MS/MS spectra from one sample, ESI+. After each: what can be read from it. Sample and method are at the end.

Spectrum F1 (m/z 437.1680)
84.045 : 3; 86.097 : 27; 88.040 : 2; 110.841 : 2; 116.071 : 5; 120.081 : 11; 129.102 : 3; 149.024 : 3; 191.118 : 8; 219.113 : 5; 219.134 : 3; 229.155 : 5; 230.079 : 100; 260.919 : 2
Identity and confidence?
[2M+Na]+ of C11H13NO3; best candidate, uncertain: N-acetylphenylalanine, CC(=O)NC(Cc1ccccc1)C(=O)O. This ion alone may not settle the call. Eluted at 2.3 min.
Peaks: 86.097 C5H12N+ | 116.071 C5H10NO2+ | 120.081 C8H10N+ | 191.118 C11H15N2O+ | 219.113 C12H15N2O2+ | 229.155 C11H21N2O3+ | 230.079 C11H13NNaO3+

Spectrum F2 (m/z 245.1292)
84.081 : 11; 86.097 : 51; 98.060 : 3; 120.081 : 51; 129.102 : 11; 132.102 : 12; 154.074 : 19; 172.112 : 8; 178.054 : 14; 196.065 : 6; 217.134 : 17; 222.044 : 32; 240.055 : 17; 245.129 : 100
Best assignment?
[M+H]+ of C14H16N2O2; a weak lead is cyclo(L-Phe-D-Pro), O=C1NC(Cc2ccccc2)C(=O)N2CCCC12 or something close to it. Eluted at 2.3 min.
Peaks: 84.081 C5H10N+ (loss of C9H7NO2) | 86.097 C5H12N+ (loss of C9H5NO2) | 98.060 C5H8NO+ (loss of C9H9NO) | 120.081 C8H10N+ (loss of C6H7NO2) | 129.102 C6H13N2O+ (loss of C8H4O) | 154.074 C7H10N2O2+• | 172.112 C12H14N+ (loss of C2H3NO2) | 217.134 C13H17N2O+ (loss of CO) | 245.129 C14H17N2O2+ (precursor)
Possible structures for C14H16N2O2 [M+H]+ (probability): 0.64 cyclo(L-Phe-D-Pro), O=C1NC(Cc2ccccc2)C(=O)N2CCCC12 | 0.36 something else

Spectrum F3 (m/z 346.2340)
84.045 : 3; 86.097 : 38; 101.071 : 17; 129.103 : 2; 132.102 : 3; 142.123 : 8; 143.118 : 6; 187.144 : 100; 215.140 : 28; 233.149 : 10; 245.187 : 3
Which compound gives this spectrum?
[M+H]+ of C16H31N3O5; a weak lead is Thr-Leu-Ile, CCC(C)C(NC(=O)C(CC(C)C)NC(=O)C(N)C(C)O)C(=O)O or something close to it. Eluted at 2.4 min.
Peaks: 86.097 C5H12N+ | 101.071 C4H9N2O+ | 142.123 C8H16NO+ | 143.118 C7H15N2O+ | 187.144 C9H19N2O2+ (loss of C7H13NO3) | 215.140 C10H19N2O3+ (loss of C6H13NO2) | 233.149 C10H21N2O4+ (loss of C6H11NO)
Possible structures for C16H31N3O5 [M+H]+ (probability): 0.13 Thr-Ile-Ile, CCC(C)C(NC(=O)C(NC(=O)C(N)C(C)O)C(C)CC)C(=O)O | 0.07 Thr-Ile-Leu, CCC(C)C(NC(=O)C(N)C(C)O)C(=O)NC(CC(C)C)C(=O)O | 0.05 Thr-Leu-Ile, CCC(C)C(NC(=O)C(CC(C)C)NC(=O)C(N)C(C)O)C(=O)O | 0.75 something else

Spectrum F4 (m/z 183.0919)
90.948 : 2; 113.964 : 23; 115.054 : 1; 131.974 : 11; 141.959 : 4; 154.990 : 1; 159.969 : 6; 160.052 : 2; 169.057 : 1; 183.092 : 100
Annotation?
Ion formula probably C12H11N2+. This ion alone may not settle the call. Eluted at 2.4 min.

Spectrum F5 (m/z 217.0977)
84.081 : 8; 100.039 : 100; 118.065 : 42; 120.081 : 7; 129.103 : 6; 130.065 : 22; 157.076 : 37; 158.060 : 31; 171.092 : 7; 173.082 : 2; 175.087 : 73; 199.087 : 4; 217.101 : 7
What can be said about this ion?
[M+H]+ of C12H12N2O2; best candidate, uncertain: N-Acetyl-beta-oxotryptamine, CC(=O)NCC(=O)c1c[nH]c2ccccc12. Eluted at 2.4 min.
Peaks: 100.039 C4H6NO2+ (loss of C8H7N) | 118.065 C8H8N+ (loss of C4H5NO2) | 120.081 C8H10N+ (loss of C4H3NO2) | 130.065 C9H8N+ (loss of C3H5NO2) | 157.076 C10H9N2+ (loss of C2H4O2) | 158.060 C10H8NO+ (loss of C2H5NO) | 171.092 C11H11N2+ (loss of CH2O2) | 175.087 C10H11N2O+ (loss of C2H2O)
Possible structures for C12H12N2O2 [M+H]+ (probability): 0.70 N-Acetyl-beta-oxotryptamine, CC(=O)NCC(=O)c1c[nH]c2ccccc12 | 0.04 N-[(1S)-1-(1H-indol-3-yl)-2-oxoethyl]acetamide, CC(=O)NC(C=O)c1c[nH]c2ccccc12 | 0.26 something else

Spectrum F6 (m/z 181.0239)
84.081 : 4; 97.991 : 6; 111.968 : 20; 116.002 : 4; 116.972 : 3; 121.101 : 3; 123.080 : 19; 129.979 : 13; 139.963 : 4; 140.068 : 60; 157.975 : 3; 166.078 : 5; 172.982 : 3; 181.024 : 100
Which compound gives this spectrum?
Not annotated. Eluted at 2.6 min.

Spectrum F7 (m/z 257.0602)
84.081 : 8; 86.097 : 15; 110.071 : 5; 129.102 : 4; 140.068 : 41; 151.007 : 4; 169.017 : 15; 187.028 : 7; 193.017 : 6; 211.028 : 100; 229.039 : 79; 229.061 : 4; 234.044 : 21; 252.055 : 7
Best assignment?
Low-mass fragments fit 84.081 C5H10N+. Eluted at 2.6 min.

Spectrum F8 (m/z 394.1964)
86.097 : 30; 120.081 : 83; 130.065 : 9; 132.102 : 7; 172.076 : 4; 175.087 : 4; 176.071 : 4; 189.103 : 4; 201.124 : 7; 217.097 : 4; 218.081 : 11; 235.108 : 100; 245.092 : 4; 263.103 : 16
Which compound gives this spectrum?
C19H28N3O6+; most likely C19H27N3O6 as [M+H]+. No structure assigned. Likely class: Polypeptides. Eluted at 2.6 min.
Peaks: 86.097 C5H12N+ | 120.081 C8H10N+ | 130.065 C9H8N+ | 132.102 C6H14NO2+ | 172.076 C11H10NO+ | 175.087 C10H11N2O+ | 176.071 C10H10NO2+ | 189.103 C11H13N2O+ | 201.124 C9H17N2O3+ (loss of C10H11NO3) | 217.097 C12H13N2O2+ (loss of C7H15NO4) | 218.081 C12H12NO3+ (loss of C7H16N2O3) | 235.108 C12H15N2O3+ (loss of C7H13NO3) | 245.092 C13H13N2O3+ (loss of C6H15NO3) | 263.103 C13H15N2O4+ (loss of C6H13NO2)
Possible structures for C19H27N3O6 [M+H]+ (probability): 0.30 Asp-Phe-Leu, CC(C)CC(NC(=O)C(Cc1ccccc1)NC(=O)C(N)CC(=O)O)C(=O)O | 0.18 Asp-Phe-Ile, CCC(C)C(NC(=O)C(Cc1ccccc1)NC(=O)C(N)CC(=O)O)C(=O)O | 0.52 something else

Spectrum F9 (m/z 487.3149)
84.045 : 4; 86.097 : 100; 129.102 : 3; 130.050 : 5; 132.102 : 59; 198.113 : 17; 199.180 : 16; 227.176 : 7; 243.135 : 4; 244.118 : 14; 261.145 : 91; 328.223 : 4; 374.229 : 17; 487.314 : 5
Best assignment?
Ion formula probably C23H43N4O7+. This scan alone may not settle the call. Eluted at 2.7 min.
Peaks: 86.097 C5H12N+ | 130.050 C5H8NO3+ | 132.102 C6H14NO2+ | 198.113 C10H16NO3+ | 199.180 C11H23N2O+ | 227.176 C12H23N2O2+ | 243.135 C11H19N2O4+ | 244.118 C11H18NO5+ | 261.145 C11H21N2O5+ | 374.229 C17H32N3O6+ (loss of C6H11NO) | 487.314 C23H43N4O7+ (precursor)

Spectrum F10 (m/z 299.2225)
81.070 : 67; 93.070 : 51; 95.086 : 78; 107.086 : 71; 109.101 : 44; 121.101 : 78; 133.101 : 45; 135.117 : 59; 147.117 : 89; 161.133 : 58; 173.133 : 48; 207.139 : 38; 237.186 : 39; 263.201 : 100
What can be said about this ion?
Losses from the precursor: 2 H2O to 263.201. Low-mass fragments fit 135.117 C10H15+, 121.101 C9H13+, 109.101 C8H13+, 107.086 C8H11+, 95.086 C7H11+, 93.070 C7H9+, 81.070 C6H9+. Eluted at 3.1 min.

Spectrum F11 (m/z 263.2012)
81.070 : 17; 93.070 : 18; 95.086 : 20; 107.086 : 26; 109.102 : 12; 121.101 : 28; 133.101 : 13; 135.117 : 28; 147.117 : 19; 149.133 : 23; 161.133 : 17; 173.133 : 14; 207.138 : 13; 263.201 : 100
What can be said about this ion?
Losses from the precursor: C4H8 to 207.138. Low-mass fragments fit 173.133 C13H17+, 161.133 C12H17+, 149.133 C11H17+, 147.117 C11H15+, 135.117 C10H15+, 133.101 C10H13+, 121.101 C9H13+, 109.102 C8H13+, 107.086 C8H11+, 95.086 C7H11+, 93.070 C7H9+, 81.070 C6H9+. Eluted at 3.1 min.

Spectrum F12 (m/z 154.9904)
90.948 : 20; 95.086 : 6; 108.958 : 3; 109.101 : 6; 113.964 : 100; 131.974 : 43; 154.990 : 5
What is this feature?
Probably not a sample metabolite as such: iron adduct ion, FeC4H7N2O+. Eluted at 3.5 min.

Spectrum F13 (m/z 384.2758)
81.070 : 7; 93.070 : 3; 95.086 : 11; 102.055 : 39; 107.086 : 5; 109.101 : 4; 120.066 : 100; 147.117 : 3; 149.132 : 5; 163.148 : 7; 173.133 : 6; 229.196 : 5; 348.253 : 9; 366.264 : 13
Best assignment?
Tentatively the lipid FA 16:1 amide of glutamic acid (C21H37NO5, [M+H]+). Eluted at 3.6 min.
Peaks: 81.070 C6H9+ | 95.086 C7H11+ | 102.055 C4H8NO2+ | 107.086 C8H11+ | 109.101 C8H13+ | 120.066 C4H10NO3+ | 149.132 C11H17+ | 163.148 C12H19+ | 173.133 C13H17+ | 348.253 C21H34NO3+ (loss of 2 H2O) | 366.264 C21H36NO4+ (loss of H2O)

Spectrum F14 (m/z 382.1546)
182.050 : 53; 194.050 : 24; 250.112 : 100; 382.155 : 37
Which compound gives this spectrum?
Likely CSc1nc(NCC=C(C)C)c2ncn(C3OC(CO)C(O)C3O)c2n1 (C16H23N5O4S, [M+H]+). Eluted at 3.7 min.
Peaks: 182.050 C6H8N5S+ | 194.050 C7H8N5S+ (loss of C9H16O4) | 250.112 C11H16N5S+ (loss of C5H8O4) | 382.155 C16H24N5O4S+ (precursor)
Possible structures for C16H23N5O4S [M+H]+ (probability): 0.77 CSc1nc(NCC=C(C)C)c2ncn(C3OC(CO)C(O)C3O)c2n1 | 0.23 something else

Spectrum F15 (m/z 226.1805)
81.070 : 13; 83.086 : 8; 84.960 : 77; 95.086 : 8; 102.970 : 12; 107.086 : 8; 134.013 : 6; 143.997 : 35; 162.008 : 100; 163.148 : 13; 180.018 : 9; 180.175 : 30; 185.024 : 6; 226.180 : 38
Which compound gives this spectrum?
Ion formula probably C13H24NO2+. Much of the strong signal is not assigned to this ion. Eluted at 3.7 min.

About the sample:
Source: Bacillus subtilis
Instrument: Q Exactive
Study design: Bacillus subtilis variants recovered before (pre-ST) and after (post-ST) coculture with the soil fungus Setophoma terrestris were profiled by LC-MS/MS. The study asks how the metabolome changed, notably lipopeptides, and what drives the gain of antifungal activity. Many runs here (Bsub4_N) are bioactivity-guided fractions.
Project: Bacillus-Fungus interaction IV
